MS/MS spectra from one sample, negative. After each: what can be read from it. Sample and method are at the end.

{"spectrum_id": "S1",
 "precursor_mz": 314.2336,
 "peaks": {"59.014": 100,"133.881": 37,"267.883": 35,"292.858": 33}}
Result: Ion formula probably C17H32NO4-. Some main peaks are unassigned, so the spectrum may be mixed. The spectrum may be mixed. Elutes at 1.9 min. Energy setting: 30.

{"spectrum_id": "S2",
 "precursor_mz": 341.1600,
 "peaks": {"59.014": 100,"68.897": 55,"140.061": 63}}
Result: Composition C17H25O7-; not identified further. A better scan would help confirm this. The spectrum may be mixed. Elutes at 2.0 min. Energy setting: 30.

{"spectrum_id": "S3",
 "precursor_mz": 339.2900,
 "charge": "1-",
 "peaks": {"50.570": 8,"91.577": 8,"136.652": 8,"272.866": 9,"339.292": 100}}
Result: Ion formula probably C21H39O3-. A better scan would help confirm this. The spectrum may be mixed. Elutes at 1.9 min. Energy setting: 30.

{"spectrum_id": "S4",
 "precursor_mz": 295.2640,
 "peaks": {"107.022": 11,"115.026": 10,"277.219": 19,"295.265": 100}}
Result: Ion formula probably C19H35O2-. The spectrum may be mixed. Elutes at 1.9 min. Energy setting: 30.

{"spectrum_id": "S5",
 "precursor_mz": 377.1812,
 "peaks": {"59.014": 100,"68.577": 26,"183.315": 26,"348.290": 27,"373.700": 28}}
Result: Ion formula probably C17H29O9-. Some main peaks are unassigned, so the spectrum may be mixed. The spectrum may be mixed. Elutes at 2.0 min. Energy setting: 30.

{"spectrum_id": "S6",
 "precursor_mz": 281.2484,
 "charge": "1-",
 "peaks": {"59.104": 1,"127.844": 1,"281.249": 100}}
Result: Ion formula probably C18H33O2-. A better scan would help confirm this. Elutes at 2.0 min. Energy setting: 30.

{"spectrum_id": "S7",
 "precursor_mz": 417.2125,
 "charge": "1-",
 "peaks": {"59.014": [100, "C2H3O2-"],"100.913": 15,"100.961": 17,"113.061": [18, "C6H9O2-"],"286.297": 23,"402.345": 18}}
Result: Composition C20H33O9-; not identified further. A better scan would help confirm this. Estimated probability 0.95. Elutes at 2.0 min. Energy setting: 30.

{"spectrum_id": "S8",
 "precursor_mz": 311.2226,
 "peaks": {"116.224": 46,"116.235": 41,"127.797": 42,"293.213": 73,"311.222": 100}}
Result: Composition C18H31O4-; not identified further. A better scan would help confirm this. The spectrum may be mixed. Elutes at 2.0 min. Energy setting: 30.

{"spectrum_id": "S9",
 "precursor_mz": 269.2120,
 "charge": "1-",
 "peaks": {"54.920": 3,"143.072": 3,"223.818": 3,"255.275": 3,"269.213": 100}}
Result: Composition C16H29O3-; not identified further. A better scan would help confirm this. Elutes at 1.9 min. Energy setting: 30.

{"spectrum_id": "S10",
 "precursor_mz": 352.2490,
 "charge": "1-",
 "peaks": {"59.014": [100, "C2H3O2-"],"63.838": 14}}
Result: Composition C20H34NO4-; not identified further. A better scan would help confirm this. Estimated probability 0.94. Elutes at 2.0 min. Energy setting: 30.

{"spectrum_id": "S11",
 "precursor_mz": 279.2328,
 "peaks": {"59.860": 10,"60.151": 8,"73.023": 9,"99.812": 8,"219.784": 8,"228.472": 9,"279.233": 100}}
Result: Ion formula probably C18H31O2-. This ion alone may not settle the call. Elutes at 2.0 min. Energy setting: 30.

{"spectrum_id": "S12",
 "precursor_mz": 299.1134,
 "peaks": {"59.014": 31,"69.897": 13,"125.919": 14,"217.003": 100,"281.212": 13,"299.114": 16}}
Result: Ion formula probably C14H19O7-. This ion alone may not settle the call. The spectrum may be mixed. Elutes at 1.9 min. Energy setting: 30.

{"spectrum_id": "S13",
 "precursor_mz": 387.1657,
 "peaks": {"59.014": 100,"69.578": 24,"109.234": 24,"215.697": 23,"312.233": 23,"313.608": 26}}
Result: Composition C18H27O9-; not identified further. A better scan would help confirm this. The spectrum may be mixed. Elutes at 1.9 min. Energy setting: 30.

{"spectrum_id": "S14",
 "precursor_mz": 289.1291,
 "peaks": {"59.014": [100, "C2H3O2-"],"81.838": 15,"87.009": [19, "C3H3O3-"],"234.436": 15,"289.133": [17, "C13H21O7- (precursor)"]}}
Result: Ion formula probably C13H21O7-. Estimated probability 0.66. Elutes at 2.0 min. Energy setting: 30.

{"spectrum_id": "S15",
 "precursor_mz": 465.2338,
 "peaks": {"59.014": [98, "C2H3O2-"],"61.988": 84,"75.045": [76, "C3H7O2-"],"87.009": [100, "C3H3O3-"],"199.186": 95}}
Result: Ion formula probably C21H37O11-. This ion alone may not settle the call. Estimated probability 0.79. The spectrum may be mixed. Elutes at 2.0 min. Energy setting: 30.

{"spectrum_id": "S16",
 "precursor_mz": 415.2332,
 "peaks": {"59.014": [100, "C2H3O2-"],"64.051": 17,"86.872": 17,"87.009": [36, "C3H3O3-"],"104.920": 19,"114.003": 17,"235.973": 16,"340.730": 17}}
Result: Ion formula probably C21H35O8-. Estimated probability 0.65. The spectrum may be mixed. Elutes at 1.9 min. Energy setting: 30.

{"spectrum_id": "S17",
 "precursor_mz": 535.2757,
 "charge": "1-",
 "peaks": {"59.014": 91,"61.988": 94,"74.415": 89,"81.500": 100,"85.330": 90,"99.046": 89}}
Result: Ion formula probably C25H43O12-. This ion alone may not settle the call. Some main peaks are unassigned, so the spectrum may be mixed. Elutes at 1.9 min. Energy setting: 30.

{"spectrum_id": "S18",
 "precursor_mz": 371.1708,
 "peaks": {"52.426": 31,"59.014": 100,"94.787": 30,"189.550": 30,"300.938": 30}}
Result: Composition C18H27O8-; not identified further. A better scan would help confirm this. Some main peaks are unassigned, so the spectrum may be mixed. The spectrum may be mixed. Elutes at 1.9 min. Energy setting: 30.

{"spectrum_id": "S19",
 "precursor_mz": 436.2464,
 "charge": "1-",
 "peaks": {"61.988": 24,"69.901": 9,"160.842": 11,"182.081": 9,"196.040": 12,"239.201": [100, "C15H27O2-"],"264.127": 9,"315.914": 8}}
Result: Ion formula probably C20H39NO7P-. Class: Glycerophospholipids. Estimated probability 0.83. Elutes at 2.0 min. Energy setting: 30.

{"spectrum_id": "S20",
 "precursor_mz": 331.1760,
 "peaks": {"59.014": [100, "C2H3O2-"],"76.883": 8,"87.009": [20, "C3H3O3-"],"163.106": 9,"243.115": 11,"271.120": 19,"289.832": 10,"331.175": [12, "C16H27O7- (precursor)"]}}
Result: Ion formula probably C16H27O7-. A better scan would help confirm this. Estimated probability 0.78. The spectrum may be mixed. Elutes at 2.0 min. Energy setting: 30.

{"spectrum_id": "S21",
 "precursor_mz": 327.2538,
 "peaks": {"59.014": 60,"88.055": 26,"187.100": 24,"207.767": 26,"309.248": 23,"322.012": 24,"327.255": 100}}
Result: Ion formula probably C19H35O4-. The spectrum may be mixed. Elutes at 1.9 min. Energy setting: 30.

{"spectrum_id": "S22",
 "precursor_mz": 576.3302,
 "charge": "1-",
 "peaks": {"224.069": [11, "C7H15NO5P-"],"242.079": 3,"272.290": 2,"277.217": [100, "C18H29O2-"],"277.257": 3,"447.902": 2,"502.295": [34, "C25H45NO7P-"]}}
Result: Ion formula probably C28H51NO9P-. Class: Glycerophospholipids. A better scan would help confirm this. Estimated probability 0.84. Elutes at 1.9 min. Energy setting: 30.

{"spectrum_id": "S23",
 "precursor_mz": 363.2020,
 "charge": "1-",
 "peaks": {"59.014": [100, "C2H3O2-"],"68.585": 34,"84.540": 34,"98.360": 40,"113.061": [38, "C6H9O2-"]}}
Result: Composition C17H31O8-; not identified further. Estimated probability 0.97. Elutes at 2.0 min. Energy setting: 30.

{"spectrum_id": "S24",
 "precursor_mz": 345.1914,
 "peaks": {"59.014": [100, "C2H3O2-"],"69.028": 15,"87.009": [42, "C3H3O3-"],"92.885": 16}}
Result: Ion formula probably C17H29O7-. Estimated probability 0.87. The spectrum may be mixed. Elutes at 2.0 min. Energy setting: 30.

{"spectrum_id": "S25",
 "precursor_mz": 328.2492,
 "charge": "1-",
 "peaks": {"59.014": [100, "C2H3O2-"],"66.014": 2,"87.009": 3,"105.860": 2}}
Result: Ion formula probably C18H34NO4-. A better scan would help confirm this. Estimated probability 0.89. Elutes at 2.0 min. Energy setting: 30.

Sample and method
Acquired on: Thermo Orbitrap ID-X Tribrid
Study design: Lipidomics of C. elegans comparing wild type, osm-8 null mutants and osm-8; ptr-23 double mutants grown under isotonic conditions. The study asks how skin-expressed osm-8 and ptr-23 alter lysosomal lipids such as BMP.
Method: negative mode lipidomics, C18
Run type: pooled QC
This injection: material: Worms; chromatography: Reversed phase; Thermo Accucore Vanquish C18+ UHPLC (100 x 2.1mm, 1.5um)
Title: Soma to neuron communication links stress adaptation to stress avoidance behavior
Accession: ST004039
